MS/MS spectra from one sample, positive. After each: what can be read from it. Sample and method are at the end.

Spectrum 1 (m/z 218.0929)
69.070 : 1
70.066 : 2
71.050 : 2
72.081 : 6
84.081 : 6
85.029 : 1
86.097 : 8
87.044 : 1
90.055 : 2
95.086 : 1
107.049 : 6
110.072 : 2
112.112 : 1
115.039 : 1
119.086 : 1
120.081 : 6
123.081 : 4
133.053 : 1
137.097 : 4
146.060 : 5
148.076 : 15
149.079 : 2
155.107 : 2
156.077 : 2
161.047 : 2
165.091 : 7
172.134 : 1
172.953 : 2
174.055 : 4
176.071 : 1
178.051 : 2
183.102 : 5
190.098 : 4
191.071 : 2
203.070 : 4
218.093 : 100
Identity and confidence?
Tentative composition C11H12N3O2+. The call may need more than this one scan. Estimated probability 0.80. Retention time: 87 s.
Peak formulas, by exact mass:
- m/z 69.070 C5H9+
- m/z 70.066 C4H8N+
- m/z 71.050 C4H7O+
- m/z 85.029 C4H5O2+
- m/z 87.044 C4H7O2+
- m/z 90.055 C3H8NO2+
- m/z 107.049 C7H7O+
- m/z 110.072 C5H8N3+
- m/z 119.086 C9H11+ loss of C2HN3O2
- m/z 120.081 C8H10N+ loss of C3H2N2O2
- m/z 123.081 C8H11O+ loss of C3HN3O
- m/z 146.060 C9H8NO+ loss of C2H4N2O
- m/z 148.076 C9H10NO+ loss of C2H2N2O
- m/z 161.047 C9H7NO2+•
- m/z 174.055 C10H8NO2+ loss of CH4N2
- m/z 176.071 C10H10NO2+ loss of CH2N2
- m/z 190.098 C10H12N3O+ loss of CO
- m/z 203.070 C10H9N3O2+•
- m/z 218.093 C11H12N3O2+ precursor
Possible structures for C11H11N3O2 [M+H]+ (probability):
- CN1C(=N)NC(=O)C1=Cc1ccc(O)cc1 (45%)
- something else (55%)

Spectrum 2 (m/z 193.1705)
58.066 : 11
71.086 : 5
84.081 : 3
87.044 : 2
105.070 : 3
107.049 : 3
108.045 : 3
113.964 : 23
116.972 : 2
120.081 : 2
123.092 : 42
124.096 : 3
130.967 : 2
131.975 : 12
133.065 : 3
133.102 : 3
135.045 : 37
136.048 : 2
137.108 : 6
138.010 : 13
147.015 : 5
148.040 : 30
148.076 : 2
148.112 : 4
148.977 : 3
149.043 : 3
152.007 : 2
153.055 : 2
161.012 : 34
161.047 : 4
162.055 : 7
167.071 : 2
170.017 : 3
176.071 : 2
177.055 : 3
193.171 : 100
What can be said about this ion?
Tentative composition C12H21N2+. The call may need more than this one scan. Retention time: 99 s.

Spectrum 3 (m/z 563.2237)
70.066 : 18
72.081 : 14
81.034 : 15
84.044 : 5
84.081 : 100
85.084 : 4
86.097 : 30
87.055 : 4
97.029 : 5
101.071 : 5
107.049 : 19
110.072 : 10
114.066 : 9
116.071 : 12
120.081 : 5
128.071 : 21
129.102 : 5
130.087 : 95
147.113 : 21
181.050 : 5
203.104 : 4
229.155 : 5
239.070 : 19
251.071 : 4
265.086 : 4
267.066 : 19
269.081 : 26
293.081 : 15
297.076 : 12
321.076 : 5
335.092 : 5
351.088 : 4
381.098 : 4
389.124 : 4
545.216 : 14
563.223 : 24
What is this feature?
Likely formula C27H34N2O11 ([M+H]+, ion C27H35N2O11+). Estimated probability 0.70. Retention time: 76 s.
Peak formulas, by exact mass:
- m/z 70.066 C4H8N+
- m/z 72.081 C4H10N+
- m/z 81.034 C5H5O+
- m/z 84.044 C4H6NO+
- m/z 84.081 C5H10N+
- m/z 86.097 C5H12N+
- m/z 87.055 C3H7N2O+
- m/z 97.029 C5H5O2+
- m/z 101.071 C4H9N2O+
- m/z 107.049 C7H7O+
- m/z 116.071 C5H10NO2+
- m/z 120.081 C8H10N+
- m/z 128.071 C6H10NO2+
- m/z 129.102 C6H13N2O+
- m/z 130.087 C6H12NO2+
- m/z 147.113 C6H15N2O2+
- m/z 181.050 C9H9O4+
- m/z 203.104 C8H15N2O4+
- m/z 229.155 C11H21N2O3+
- m/z 239.070 C15H11O3+
- m/z 251.071 C16H11O3+
- m/z 265.086 C17H13O3+
- m/z 267.066 C16H11O4+
- m/z 269.081 C16H13O4+
- m/z 293.081 C18H13O4+
- m/z 297.076 C17H13O5+
- m/z 389.124 C20H21O8+
- m/z 545.216 C27H33N2O10+ loss of H2O
- m/z 563.223 C27H35N2O11+ precursor

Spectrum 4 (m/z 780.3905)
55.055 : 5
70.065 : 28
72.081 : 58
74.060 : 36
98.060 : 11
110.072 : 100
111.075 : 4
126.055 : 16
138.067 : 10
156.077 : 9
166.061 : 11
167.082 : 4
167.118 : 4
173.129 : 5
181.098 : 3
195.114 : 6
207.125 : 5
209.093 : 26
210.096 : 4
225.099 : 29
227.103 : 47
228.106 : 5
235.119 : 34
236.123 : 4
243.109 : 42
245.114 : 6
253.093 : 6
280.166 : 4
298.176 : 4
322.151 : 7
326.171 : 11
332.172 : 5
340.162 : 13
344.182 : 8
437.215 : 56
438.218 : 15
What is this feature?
Tentative composition C34H54N9O12+. Estimated probability 0.69. Retention time: 90 s.
Peak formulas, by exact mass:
- m/z 55.055 C4H7+
- m/z 70.065 C4H8N+
- m/z 72.081 C4H10N+
- m/z 74.060 C3H8NO+
- m/z 98.060 C5H8NO+
- m/z 110.072 C5H8N3+
- m/z 126.055 C6H8NO2+
- m/z 138.067 C6H8N3O+
- m/z 156.077 C6H10N3O2+
- m/z 166.061 C7H8N3O2+
- m/z 173.129 C8H17N2O2+
- m/z 195.114 C10H15N2O2+
- m/z 207.125 C10H15N4O+
- m/z 209.093 C10H13N2O3+
- m/z 225.099 C9H13N4O3+
- m/z 227.103 C10H15N2O4+
- m/z 235.119 C11H15N4O2+
- m/z 243.109 C9H15N4O4+
- m/z 298.176 C14H24N3O4+
- m/z 326.171 C15H24N3O5+
- m/z 344.182 C15H26N3O6+
Possible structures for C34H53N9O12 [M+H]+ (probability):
- CC(=O)NC(C(=O)NC(C(=O)NC(C(=O)N1CCCC1C(=O)N1CCCC1C(=O)NC(Cc1cnc[nH]1)C(=O)NC(CO)C(=O)O)C(C)C)C(C)O)C(C)O (in silico) (16%)
- something else (84%)

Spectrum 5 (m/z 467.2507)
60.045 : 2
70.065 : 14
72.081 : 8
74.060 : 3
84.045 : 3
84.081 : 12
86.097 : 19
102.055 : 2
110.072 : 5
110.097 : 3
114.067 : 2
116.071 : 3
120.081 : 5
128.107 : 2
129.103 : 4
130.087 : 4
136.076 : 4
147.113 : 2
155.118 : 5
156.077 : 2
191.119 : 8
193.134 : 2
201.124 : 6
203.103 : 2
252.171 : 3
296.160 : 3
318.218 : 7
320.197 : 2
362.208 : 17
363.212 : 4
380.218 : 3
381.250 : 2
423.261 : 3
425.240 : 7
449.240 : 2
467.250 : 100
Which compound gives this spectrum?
Tentative composition C22H35N4O7+. Estimated probability 0.72. Retention time: 106 s.
Peak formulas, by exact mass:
- m/z 60.045 C2H6NO+
- m/z 70.065 C4H8N+
- m/z 72.081 C4H10N+
- m/z 74.060 C3H8NO+
- m/z 84.045 C4H6NO+
- m/z 84.081 C5H10N+
- m/z 86.097 C5H12N+
- m/z 102.055 C4H8NO2+
- m/z 110.072 C5H8N3+
- m/z 110.097 C7H12N+
- m/z 114.067 C4H8N3O+
- m/z 116.071 C5H10NO2+
- m/z 120.081 C8H10N+
- m/z 128.107 C7H14NO+
- m/z 129.103 C6H13N2O+
- m/z 130.087 C6H12NO2+
- m/z 136.076 C8H10NO+
- m/z 147.113 C6H15N2O2+
- m/z 155.118 C8H15N2O+
- m/z 156.077 C6H10N3O2+
- m/z 191.119 C11H15N2O+
- m/z 193.134 C11H17N2O+
- m/z 201.124 C9H17N2O3+
- m/z 203.103 C8H15N2O4+
- m/z 252.171 C13H22N3O2+
- m/z 296.160 C14H22N3O4+
- m/z 318.218 C18H28N3O2+
- m/z 320.197 C17H26N3O3+
- m/z 362.208 C19H28N3O4+
- m/z 380.218 C19H30N3O5+ loss of C3H5NO2
- m/z 381.250 C19H33N4O4+ loss of C3H2O3
- m/z 423.261 C21H35N4O5+ loss of CO2
- m/z 425.240 C20H33N4O6+ loss of C2H2O
- m/z 449.240 C22H33N4O6+ loss of H2O
- m/z 467.250 C22H35N4O7+ precursor

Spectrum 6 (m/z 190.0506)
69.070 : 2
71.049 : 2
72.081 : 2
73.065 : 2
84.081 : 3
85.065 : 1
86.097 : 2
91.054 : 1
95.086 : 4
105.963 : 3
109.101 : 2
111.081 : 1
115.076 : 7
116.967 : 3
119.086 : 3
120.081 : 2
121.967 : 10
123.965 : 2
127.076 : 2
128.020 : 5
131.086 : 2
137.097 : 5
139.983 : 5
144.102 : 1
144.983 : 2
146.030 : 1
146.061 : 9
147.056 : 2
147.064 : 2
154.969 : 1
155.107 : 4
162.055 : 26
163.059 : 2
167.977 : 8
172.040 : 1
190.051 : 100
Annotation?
Likely formula C10H7NO3 ([M+H]+, ion C10H8NO3+). Retention time: 92 s.

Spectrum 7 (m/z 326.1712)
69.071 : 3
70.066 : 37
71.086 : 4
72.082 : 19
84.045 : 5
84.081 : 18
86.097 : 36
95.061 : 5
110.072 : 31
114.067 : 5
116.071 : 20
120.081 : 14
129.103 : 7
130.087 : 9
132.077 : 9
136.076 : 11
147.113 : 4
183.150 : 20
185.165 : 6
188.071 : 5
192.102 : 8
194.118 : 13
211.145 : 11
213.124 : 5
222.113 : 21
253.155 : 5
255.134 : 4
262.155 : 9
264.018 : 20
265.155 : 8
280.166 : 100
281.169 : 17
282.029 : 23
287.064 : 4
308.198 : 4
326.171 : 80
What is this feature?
Likely formula C15H23N3O5 ([M+H]+, ion C15H24N3O5+). Estimated probability 0.70. Retention time: 101 s.
Peak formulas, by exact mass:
- m/z 70.066 C4H8N+
- m/z 71.086 C5H11+
- m/z 72.082 C4H10N+
- m/z 84.045 C4H6NO+
- m/z 84.081 C5H10N+
- m/z 86.097 C5H12N+
- m/z 95.061 C5H7N2+
- m/z 110.072 C5H8N3+
- m/z 114.067 C4H8N3O+
- m/z 116.071 C5H10NO2+
- m/z 120.081 C8H10N+
- m/z 129.103 C6H13N2O+
- m/z 130.087 C6H12NO2+
- m/z 132.077 C4H10N3O2+
- m/z 136.076 C8H10NO+
- m/z 183.150 C10H19N2O+
- m/z 185.165 C10H21N2O+
- m/z 192.102 C11H14NO2+
- m/z 194.118 C11H16NO2+
- m/z 211.145 C11H19N2O2+
- m/z 213.124 C10H17N2O3+
- m/z 222.113 C12H16NO3+
- m/z 253.155 C13H21N2O3+ loss of C2H3NO2
- m/z 255.134 C12H19N2O4+ loss of C3H5NO
- m/z 262.155 C14H20N3O2+ loss of CH2O2 + H2O
- m/z 265.155 C14H21N2O3+ loss of CH3NO2
- m/z 280.166 C14H22N3O3+ loss of CH2O2
- m/z 326.171 C15H24N3O5+ precursor

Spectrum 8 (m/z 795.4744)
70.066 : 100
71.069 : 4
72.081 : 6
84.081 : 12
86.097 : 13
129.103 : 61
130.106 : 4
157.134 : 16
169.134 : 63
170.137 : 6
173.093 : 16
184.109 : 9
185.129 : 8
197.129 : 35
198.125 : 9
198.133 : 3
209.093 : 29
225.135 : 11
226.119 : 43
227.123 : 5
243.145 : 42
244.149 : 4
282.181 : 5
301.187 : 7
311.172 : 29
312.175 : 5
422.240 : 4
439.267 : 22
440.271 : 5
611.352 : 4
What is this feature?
Likely formula C36H62N10O10 ([M+H]+, ion C36H63N10O10+). Likely class: Polypeptides. Estimated probability 0.84. Retention time: 97 s.
Peak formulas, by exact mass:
- m/z 70.066 C4H8N+
- m/z 72.081 C4H10N+
- m/z 84.081 C5H10N+
- m/z 86.097 C5H12N+
- m/z 129.103 C6H13N2O+
- m/z 157.134 C8H17N2O+
- m/z 169.134 C9H17N2O+
- m/z 173.093 C7H13N2O3+
- m/z 184.109 C8H14N3O2+
- m/z 185.129 C9H17N2O2+
- m/z 197.129 C10H17N2O2+
- m/z 198.125 C9H16N3O2+
- m/z 209.093 C10H13N2O3+
- m/z 225.135 C10H17N4O2+
- m/z 226.119 C10H16N3O3+
- m/z 243.145 C10H19N4O3+
- m/z 282.181 C14H24N3O3+
- m/z 301.187 C13H25N4O4+

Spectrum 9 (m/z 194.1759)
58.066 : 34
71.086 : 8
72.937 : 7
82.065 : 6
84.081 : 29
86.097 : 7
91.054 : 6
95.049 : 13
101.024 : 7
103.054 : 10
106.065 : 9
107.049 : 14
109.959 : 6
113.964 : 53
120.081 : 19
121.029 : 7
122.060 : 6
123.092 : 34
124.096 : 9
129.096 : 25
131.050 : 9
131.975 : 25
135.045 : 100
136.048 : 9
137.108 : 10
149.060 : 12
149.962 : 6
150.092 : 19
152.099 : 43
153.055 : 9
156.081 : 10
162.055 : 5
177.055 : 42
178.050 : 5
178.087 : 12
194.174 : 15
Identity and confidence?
Formula: undetermined. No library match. Retention time: 93 s.

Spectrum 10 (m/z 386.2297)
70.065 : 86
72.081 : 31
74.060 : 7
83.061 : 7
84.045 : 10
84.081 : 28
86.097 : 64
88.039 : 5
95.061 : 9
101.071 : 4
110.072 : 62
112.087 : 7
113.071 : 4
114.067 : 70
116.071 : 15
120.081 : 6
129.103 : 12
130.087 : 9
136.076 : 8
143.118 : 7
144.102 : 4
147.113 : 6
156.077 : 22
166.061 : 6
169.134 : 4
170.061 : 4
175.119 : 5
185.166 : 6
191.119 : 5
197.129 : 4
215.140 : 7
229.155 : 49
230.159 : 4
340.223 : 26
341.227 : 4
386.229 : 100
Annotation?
Likely formula C18H31N3O6 ([M+H]+, ion C18H32N3O6+). Estimated probability 0.83. Retention time: 97 s.
Peak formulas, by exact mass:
- m/z 70.065 C4H8N+
- m/z 72.081 C4H10N+
- m/z 74.060 C3H8NO+
- m/z 83.061 C4H7N2+
- m/z 84.045 C4H6NO+
- m/z 84.081 C5H10N+
- m/z 86.097 C5H12N+
- m/z 88.039 C3H6NO2+
- m/z 95.061 C5H7N2+
- m/z 101.071 C4H9N2O+
- m/z 110.072 C5H8N3+
- m/z 112.087 C5H10N3+
- m/z 113.071 C5H9N2O+
- m/z 114.067 C4H8N3O+
- m/z 120.081 C8H10N+
- m/z 129.103 C6H13N2O+
- m/z 130.087 C6H12NO2+
- m/z 136.076 C8H10NO+
- m/z 143.118 C7H15N2O+
- m/z 144.102 C7H14NO2+
- m/z 147.113 C6H15N2O2+
- m/z 156.077 C6H10N3O2+
- m/z 166.061 C7H8N3O2+
- m/z 169.134 C9H17N2O+
- m/z 170.061 C11H8NO+
- m/z 185.166 C10H21N2O+
- m/z 191.119 C11H15N2O+
- m/z 197.129 C10H17N2O2+
- m/z 215.140 C10H19N2O3+
- m/z 229.155 C11H21N2O3+
- m/z 340.223 C17H30N3O4+ loss of CH2O2
- m/z 386.229 C18H32N3O6+ precursor

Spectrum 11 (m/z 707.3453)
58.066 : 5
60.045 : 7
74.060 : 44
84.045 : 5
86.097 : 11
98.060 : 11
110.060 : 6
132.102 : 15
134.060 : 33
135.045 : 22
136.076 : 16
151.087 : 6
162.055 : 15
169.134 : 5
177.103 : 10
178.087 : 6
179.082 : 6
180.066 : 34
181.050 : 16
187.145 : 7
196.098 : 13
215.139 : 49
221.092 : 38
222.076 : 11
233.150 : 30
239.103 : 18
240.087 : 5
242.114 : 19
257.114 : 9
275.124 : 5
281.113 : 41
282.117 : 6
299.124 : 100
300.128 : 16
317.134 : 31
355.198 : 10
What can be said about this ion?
Fragments with one fitting formula: 169.134 C9H17N2O+, 151.087 C8H11N2O+, 136.076 C8H10NO+, 132.102 C6H14NO2+, 110.060 C6H8NO+, 98.060 C5H8NO+, 86.097 C5H12N+, 74.060 C3H8NO+, 60.045 C2H6NO+, 58.066 C3H8N+. Often a marker: 136.076 (tyrosine immonium); isomers are possible. Tentative formulas, best first: C29H51N6O14+ (100% of fragment height). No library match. Retention time: 76 s.

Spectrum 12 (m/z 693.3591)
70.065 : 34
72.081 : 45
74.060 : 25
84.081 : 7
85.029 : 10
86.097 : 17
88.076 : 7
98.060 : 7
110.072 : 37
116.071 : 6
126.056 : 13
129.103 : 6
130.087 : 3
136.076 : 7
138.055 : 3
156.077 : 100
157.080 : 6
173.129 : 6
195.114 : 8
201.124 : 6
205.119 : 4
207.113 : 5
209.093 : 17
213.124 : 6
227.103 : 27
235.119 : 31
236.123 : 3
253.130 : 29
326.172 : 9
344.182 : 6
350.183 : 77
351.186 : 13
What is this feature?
Tentative composition C31H49N8O10+. Estimated probability 0.82. Retention time: 97 s.
Peak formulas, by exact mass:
- m/z 70.065 C4H8N+
- m/z 72.081 C4H10N+
- m/z 74.060 C3H8NO+
- m/z 84.081 C5H10N+
- m/z 85.029 C4H5O2+
- m/z 86.097 C5H12N+
- m/z 88.076 C4H10NO+
- m/z 98.060 C5H8NO+
- m/z 110.072 C5H8N3+
- m/z 116.071 C5H10NO2+
- m/z 126.056 C6H8NO2+
- m/z 129.103 C6H13N2O+
- m/z 136.076 C8H10NO+
- m/z 156.077 C6H10N3O2+
- m/z 173.129 C8H17N2O2+
- m/z 195.114 C10H15N2O2+
- m/z 201.124 C9H17N2O3+
- m/z 207.113 C11H15N2O2+
- m/z 209.093 C10H13N2O3+
- m/z 213.124 C10H17N2O3+
- m/z 227.103 C10H15N2O4+
- m/z 253.130 C11H17N4O3+
- m/z 326.172 C15H24N3O5+
- m/z 344.182 C15H26N3O6+

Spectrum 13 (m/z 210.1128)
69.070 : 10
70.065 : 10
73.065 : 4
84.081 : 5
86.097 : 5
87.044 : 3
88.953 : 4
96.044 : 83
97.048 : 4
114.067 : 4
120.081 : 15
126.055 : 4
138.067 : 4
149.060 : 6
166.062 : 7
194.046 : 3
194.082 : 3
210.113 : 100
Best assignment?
Tentative composition C11H16NO3+. Estimated probability 0.78. Retention time: 78 s.
Peak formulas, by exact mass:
- m/z 69.070 C5H9+
- m/z 70.065 C4H8N+
- m/z 73.065 C4H9O+
- m/z 84.081 C5H10N+
- m/z 86.097 C5H12N+
- m/z 96.044 C5H6NO+
- m/z 120.081 C8H10N+ loss of C3H6O3
- m/z 126.055 C6H8NO2+ loss of C5H8O
- m/z 149.060 C9H9O2+ loss of C2H7NO
- m/z 210.113 C11H16NO3+ precursor

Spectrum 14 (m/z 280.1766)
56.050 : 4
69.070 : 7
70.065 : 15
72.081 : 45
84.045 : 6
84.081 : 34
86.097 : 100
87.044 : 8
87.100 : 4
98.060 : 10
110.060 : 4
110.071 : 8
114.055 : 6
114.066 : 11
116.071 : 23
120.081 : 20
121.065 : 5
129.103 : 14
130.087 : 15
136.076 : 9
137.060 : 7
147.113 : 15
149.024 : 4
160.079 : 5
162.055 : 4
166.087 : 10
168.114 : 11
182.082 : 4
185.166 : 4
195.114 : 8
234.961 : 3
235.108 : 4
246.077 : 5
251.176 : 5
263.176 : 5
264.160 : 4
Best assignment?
Fragments with one fitting formula: 168.114 C8H14N3O+, 147.113 C6H15N2O2+, 130.087 C6H12NO2+, 129.103 C6H13N2O+, 116.071 C5H10NO2+, 114.066 C4H8N3O+, 110.071 C5H8N3+, 87.044 C4H7O2+, 86.097 C5H12N+, 84.081 C5H10N+, 72.081 C4H10N+, 70.065 C4H8N+, 69.070 C5H9+. Often a marker: 86.097 (leucine or isoleucine immonium), 84.081 (lysine or pipecolate immonium); isomers are possible. Tentative formulas, best first: C13H22N5O2+ (100% of fragment height). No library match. Retention time: 77 s.

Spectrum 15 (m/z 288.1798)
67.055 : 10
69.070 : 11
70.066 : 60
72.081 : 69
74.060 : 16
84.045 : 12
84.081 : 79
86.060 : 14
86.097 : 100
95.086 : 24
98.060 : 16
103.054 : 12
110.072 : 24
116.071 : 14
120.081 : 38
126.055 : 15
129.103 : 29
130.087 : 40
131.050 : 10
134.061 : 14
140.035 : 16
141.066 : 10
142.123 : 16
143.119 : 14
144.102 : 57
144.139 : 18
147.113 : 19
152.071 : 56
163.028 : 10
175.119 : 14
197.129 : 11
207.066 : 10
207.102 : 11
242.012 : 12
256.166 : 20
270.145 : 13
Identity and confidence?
Precursor loses C6H10O4 to 142.123. Fragments with one fitting formula: 144.139 C8H18NO+, 144.102 C7H14NO2+, 143.119 C7H15N2O+, 142.123 C8H16NO+, 130.087 C6H12NO2+, 129.103 C6H13N2O+, 126.055 C6H8NO2+, 120.081 C8H10N+, 116.071 C5H10NO2+, 110.072 C5H8N3+, 103.054 C8H7+, 98.060 C5H8NO+, 95.086 C7H11+, 86.097 C5H12N+, 86.060 C4H8NO+, 84.081 C5H10N+, 84.045 C4H6NO+, 74.060 C3H8NO+, 72.081 C4H10N+, 70.066 C4H8N+, 69.070 C5H9+, 67.055 C5H7+. Often a marker: 120.081 (phenylalanine immonium), 110.072 (histidine immonium), 86.097 (leucine or isoleucine immonium); isomers are possible. Tentative formulas, best first: C14H26NO5+ (83% of fragment height). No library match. Retention time: 84 s.

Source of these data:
Sample origin: Mus musculus
Instrument: Q-Exactive
This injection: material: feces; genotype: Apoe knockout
Study: ApoEKO IHC mousegut
